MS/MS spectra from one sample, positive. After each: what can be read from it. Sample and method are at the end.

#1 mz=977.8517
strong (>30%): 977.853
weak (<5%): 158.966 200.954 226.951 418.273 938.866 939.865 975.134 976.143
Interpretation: Likely siloxane background ion. A better scan would help confirm this. Estimated probability 0.93. Observed at 13.3 min.

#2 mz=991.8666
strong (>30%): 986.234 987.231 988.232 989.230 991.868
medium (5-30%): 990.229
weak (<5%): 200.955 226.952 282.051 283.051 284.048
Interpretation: Likely siloxane background ion. A better scan would help confirm this. Estimated probability 0.92. Observed at 15.4 min.

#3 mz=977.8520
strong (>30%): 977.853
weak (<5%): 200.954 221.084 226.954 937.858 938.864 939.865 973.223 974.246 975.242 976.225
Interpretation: Likely siloxane background ion. A better scan would help confirm this. Estimated probability 0.93. Observed at 13.8 min.

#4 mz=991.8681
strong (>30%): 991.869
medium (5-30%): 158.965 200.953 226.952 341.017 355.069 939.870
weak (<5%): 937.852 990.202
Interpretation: Likely siloxane background ion. Estimated probability 0.95. Observed at 14.3 min.

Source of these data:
Organism: Streptomyces
Mass spectrometer: Bruker maXis ESI Quadrupole TOF
Material: agar culture extract
Extract: methanol, solid phase extraction
Medium: YPM agar
Repository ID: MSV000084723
